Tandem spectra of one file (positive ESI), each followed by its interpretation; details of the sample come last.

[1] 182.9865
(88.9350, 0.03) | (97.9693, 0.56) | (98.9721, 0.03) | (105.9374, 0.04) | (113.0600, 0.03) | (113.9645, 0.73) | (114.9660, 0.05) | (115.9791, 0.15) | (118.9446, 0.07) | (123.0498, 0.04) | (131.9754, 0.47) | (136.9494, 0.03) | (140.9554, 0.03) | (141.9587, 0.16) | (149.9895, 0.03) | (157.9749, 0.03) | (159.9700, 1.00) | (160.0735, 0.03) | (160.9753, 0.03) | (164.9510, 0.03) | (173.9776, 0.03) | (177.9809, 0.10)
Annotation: Likely inorganic or metal-containing ion. Eluted at 0.6 min.

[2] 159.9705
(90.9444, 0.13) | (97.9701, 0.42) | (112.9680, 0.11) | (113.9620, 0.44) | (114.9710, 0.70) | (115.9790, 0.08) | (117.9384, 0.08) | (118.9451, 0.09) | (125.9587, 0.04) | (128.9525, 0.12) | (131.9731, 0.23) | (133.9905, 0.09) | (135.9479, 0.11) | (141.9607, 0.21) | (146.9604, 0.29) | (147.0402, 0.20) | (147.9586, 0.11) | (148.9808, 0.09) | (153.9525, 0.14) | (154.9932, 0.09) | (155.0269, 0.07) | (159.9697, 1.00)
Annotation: Likely inorganic or metal-containing ion. Eluted at 0.6 min.

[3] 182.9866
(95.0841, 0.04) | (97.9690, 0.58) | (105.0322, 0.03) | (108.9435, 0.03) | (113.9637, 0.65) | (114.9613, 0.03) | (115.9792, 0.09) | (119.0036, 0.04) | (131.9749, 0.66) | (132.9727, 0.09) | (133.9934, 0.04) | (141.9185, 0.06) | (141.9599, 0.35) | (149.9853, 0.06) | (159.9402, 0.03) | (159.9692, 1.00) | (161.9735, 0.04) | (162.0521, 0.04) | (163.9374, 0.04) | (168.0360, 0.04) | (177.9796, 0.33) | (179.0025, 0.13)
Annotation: Likely inorganic or metal-containing ion. Eluted at 0.6 min.

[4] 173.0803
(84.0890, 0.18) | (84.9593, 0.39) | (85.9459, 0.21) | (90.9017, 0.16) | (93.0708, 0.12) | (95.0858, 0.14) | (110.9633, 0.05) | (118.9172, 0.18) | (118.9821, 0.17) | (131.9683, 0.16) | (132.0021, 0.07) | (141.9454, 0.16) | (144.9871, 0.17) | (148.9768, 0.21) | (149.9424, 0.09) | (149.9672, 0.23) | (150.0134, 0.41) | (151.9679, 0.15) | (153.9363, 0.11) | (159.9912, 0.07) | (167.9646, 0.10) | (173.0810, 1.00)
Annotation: Low-mass fragments fit 95.0858 C7H11+, 93.0708 C7H9+. Eluted at 0.7 min.

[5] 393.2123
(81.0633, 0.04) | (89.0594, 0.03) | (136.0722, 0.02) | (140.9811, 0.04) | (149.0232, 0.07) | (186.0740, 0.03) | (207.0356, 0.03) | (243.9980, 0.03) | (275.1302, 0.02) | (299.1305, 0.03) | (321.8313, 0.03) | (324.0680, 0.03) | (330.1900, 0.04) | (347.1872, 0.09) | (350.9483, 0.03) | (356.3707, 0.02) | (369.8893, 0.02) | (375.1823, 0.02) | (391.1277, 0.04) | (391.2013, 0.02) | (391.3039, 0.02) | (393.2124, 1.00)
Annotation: Low-mass fragments fit 89.0594 C4H9O2+. Eluted at 0.7 min.

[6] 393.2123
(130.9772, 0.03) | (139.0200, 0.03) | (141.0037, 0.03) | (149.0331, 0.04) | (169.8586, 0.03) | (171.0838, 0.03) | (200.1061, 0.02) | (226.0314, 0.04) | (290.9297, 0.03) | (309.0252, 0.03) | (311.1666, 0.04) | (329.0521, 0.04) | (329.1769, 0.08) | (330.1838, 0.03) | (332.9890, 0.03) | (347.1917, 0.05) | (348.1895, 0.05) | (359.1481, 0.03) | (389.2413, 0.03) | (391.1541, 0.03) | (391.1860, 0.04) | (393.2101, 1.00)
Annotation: Ion formula probably C16H34NaO9+. Another ion of the same compound would help confirm this. Eluted at 0.7 min.

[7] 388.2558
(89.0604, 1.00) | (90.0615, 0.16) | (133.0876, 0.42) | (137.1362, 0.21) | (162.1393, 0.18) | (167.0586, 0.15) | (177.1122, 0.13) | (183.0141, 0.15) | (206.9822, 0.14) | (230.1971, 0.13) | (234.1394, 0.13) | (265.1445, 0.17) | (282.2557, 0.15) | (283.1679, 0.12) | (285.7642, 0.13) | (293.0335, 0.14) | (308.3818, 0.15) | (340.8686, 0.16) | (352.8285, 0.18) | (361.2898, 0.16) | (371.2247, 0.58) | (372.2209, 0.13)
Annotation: Ion formula probably C16H38NO9+. A better scan would help confirm this. Eluted at 0.8 min.

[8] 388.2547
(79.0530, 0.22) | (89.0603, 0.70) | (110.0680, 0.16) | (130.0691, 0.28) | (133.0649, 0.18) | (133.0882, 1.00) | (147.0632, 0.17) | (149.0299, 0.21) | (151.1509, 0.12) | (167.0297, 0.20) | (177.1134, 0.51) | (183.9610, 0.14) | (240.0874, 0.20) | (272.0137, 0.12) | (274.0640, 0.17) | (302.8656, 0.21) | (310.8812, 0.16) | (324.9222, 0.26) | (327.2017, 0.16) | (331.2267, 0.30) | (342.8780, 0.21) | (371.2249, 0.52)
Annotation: Ion formula probably C16H38NO9+. Eluted at 0.9 min.

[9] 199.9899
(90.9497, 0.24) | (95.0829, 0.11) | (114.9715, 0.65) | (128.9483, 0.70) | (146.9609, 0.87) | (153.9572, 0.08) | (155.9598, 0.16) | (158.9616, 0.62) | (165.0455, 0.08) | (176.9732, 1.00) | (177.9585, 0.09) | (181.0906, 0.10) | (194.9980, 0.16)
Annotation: Likely inorganic or metal-containing ion. Eluted at 0.9 min.

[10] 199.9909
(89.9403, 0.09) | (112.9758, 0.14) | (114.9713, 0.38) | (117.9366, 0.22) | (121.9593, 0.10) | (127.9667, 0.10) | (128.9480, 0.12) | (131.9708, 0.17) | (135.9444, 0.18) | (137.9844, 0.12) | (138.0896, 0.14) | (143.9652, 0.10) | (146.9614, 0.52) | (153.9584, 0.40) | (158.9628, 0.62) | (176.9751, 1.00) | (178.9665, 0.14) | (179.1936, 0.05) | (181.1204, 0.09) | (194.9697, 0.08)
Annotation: Likely inorganic or metal-containing ion. Eluted at 1.0 min.

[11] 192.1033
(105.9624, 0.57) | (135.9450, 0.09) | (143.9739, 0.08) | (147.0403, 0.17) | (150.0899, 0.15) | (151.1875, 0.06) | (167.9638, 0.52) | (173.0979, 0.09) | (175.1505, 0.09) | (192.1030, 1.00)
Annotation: Ion formula probably C11H14NO2+. A better scan would help confirm this. Much of the strong signal is not assigned to this ion. Eluted at 1.0 min.

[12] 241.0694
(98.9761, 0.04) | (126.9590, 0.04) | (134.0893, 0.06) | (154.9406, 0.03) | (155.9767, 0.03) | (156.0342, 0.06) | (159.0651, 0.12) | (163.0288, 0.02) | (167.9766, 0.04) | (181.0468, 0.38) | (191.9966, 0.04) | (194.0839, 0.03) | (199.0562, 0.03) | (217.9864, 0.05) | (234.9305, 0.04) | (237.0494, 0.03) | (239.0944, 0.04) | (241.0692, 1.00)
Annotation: Tentatively triacetin, CC(=O)OCC(COC(C)=O)OC(C)=O or a related isomer (C9H14O6, [M+Na]+). Eluted at 1.0 min.
Fragment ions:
241.0692 = C9H14NaO6+ (precursor)
199.0562 = C7H12NaO5+ (loss of C2H2O)
181.0468 = C7H10NaO4+ (loss of C2H4O2)
159.0651 = C7H11O4+ (loss of C2H3NaO2)
Candidates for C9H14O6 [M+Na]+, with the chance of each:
33% triacetin, CC(=O)OCC(COC(C)=O)OC(C)=O
67% other

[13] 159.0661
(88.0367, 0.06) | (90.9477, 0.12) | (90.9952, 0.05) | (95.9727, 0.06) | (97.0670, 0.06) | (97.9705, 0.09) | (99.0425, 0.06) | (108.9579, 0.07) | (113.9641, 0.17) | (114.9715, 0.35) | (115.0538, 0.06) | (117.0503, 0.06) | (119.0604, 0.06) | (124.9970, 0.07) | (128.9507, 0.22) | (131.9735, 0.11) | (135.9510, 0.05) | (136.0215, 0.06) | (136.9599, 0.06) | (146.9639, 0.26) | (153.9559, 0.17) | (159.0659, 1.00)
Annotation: Low-mass fragments fit 115.0538 C9H7+. Eluted at 1.0 min.

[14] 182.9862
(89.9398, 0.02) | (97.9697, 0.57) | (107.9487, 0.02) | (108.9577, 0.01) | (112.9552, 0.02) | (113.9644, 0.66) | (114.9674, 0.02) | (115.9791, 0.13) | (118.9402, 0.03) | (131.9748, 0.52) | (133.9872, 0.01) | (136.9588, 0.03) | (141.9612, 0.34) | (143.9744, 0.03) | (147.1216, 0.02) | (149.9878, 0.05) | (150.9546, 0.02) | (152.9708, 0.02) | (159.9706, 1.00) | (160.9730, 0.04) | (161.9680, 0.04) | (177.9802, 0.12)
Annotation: Likely inorganic or metal-containing ion. Eluted at 1.1 min.

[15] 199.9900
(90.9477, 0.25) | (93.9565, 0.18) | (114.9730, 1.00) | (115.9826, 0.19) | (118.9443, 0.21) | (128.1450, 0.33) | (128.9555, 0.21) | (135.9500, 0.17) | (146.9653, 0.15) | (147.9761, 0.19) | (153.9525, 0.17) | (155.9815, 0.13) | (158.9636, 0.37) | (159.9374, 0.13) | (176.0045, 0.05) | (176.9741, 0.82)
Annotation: Likely inorganic or metal-containing ion. Eluted at 1.1 min.

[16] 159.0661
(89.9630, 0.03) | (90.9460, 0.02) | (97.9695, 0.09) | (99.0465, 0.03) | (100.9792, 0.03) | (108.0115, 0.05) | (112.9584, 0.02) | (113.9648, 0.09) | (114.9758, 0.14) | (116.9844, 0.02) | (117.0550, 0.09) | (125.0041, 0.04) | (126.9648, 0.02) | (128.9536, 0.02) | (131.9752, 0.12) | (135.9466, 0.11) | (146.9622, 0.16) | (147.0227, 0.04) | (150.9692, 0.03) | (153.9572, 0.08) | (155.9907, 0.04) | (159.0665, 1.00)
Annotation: Neutral losses: C2H2O to 117.0550. Low-mass fragments fit 117.0550 C5H9O3+. Eluted at 1.1 min.

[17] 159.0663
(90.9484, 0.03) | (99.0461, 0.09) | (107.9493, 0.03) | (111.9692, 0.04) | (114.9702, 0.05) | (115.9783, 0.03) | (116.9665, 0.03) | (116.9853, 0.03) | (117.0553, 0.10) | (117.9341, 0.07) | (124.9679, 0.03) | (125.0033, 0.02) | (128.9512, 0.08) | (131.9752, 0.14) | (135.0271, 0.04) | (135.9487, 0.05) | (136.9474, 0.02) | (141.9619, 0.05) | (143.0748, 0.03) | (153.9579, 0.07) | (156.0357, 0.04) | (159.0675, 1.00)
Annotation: Neutral losses: C2H2O to 117.0553, C2H4O2 to 99.0461. Low-mass fragments fit 117.0553 C5H9O3+. Eluted at 1.1 min.

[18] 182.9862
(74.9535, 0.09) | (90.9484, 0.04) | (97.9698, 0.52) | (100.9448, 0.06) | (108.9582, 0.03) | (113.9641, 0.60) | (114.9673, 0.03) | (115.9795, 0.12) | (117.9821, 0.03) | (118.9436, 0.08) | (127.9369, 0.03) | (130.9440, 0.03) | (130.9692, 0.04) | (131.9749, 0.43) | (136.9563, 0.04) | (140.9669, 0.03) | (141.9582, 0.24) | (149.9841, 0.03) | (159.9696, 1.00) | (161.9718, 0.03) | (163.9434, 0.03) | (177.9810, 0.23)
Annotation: Likely inorganic or metal-containing ion. Eluted at 1.1 min.

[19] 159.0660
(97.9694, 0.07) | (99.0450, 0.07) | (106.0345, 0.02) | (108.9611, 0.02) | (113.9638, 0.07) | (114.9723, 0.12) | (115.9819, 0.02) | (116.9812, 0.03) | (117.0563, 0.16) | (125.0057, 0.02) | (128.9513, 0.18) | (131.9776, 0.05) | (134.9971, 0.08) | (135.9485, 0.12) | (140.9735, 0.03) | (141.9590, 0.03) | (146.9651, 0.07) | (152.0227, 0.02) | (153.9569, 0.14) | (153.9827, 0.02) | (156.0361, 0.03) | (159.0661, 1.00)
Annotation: Neutral losses: C2H2O to 117.0563, C2H4O2 to 99.0450. Eluted at 1.1 min.

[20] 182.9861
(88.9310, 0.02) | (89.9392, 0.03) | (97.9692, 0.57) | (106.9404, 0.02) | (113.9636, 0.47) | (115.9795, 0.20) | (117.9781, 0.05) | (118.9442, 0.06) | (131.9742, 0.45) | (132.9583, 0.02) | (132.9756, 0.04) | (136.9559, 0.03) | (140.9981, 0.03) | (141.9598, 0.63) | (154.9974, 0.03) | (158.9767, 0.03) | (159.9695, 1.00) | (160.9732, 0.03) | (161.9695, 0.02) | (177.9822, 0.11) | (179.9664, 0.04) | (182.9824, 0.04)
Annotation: Likely inorganic or metal-containing ion. Eluted at 1.1 min.

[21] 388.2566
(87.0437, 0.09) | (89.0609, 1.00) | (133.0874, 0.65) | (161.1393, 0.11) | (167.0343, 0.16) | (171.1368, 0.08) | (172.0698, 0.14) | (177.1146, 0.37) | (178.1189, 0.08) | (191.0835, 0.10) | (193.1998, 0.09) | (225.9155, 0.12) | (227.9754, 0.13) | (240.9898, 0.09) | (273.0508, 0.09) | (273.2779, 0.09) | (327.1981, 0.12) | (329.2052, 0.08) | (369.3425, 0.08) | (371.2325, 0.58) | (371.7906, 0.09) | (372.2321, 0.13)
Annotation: Ion formula probably C20H35N3NaO3+. Eluted at 1.4 min.
Fragment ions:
371.2325 = C20H32N2NaO3+ (loss of NH3)
172.0698 = C4H11N3NaO3+
171.1368 = C10H19O2+
87.0437 = C4H7O2+
Candidates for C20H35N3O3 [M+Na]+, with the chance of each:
15% CCOC(=O)N1CCCC(N2CCC(C(=O)NC3(C)CCC3)CC2)CC1
85% other

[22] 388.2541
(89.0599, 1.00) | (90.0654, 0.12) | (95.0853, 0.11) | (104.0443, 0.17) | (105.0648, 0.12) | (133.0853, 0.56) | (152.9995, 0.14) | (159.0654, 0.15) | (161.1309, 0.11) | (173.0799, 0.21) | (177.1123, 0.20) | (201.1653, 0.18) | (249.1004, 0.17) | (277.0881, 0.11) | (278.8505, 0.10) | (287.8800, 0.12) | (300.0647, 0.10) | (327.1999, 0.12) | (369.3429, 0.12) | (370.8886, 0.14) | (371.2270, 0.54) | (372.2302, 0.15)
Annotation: Likely Octaethylene glycol, OCCOCCOCCOCCOCCOCCOCCOCCO (C16H34O9, [M+NH4]+). Eluted at 1.4 min.
Fragment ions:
371.2270 = C16H35O9+ (loss of NH3)
327.1999 = C14H31O8+ (piece *OCCOCCOCCOCCOCCOCCOCCO)
177.1123 = C8H17O4+ (piece *CCOCCOCCOCCO)
173.0799 = C8H13O4+
159.0654 = C7H11O4+
133.0853 = C6H13O3+ (piece *CCOCCOCCO)
95.0853 = C7H11+
89.0599 = C4H9O2+ (piece *CCOCCO)
Candidates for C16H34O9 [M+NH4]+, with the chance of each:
83% Octaethylene glycol, OCCOCCOCCOCCOCCOCCOCCOCCO
17% other

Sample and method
Species: Homo sapiens
Instrument: maXis
Preparation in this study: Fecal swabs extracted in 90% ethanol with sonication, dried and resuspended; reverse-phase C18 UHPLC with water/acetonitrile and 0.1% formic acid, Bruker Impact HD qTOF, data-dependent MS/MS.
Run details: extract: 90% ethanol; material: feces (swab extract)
Data set: AMG 500 09202016
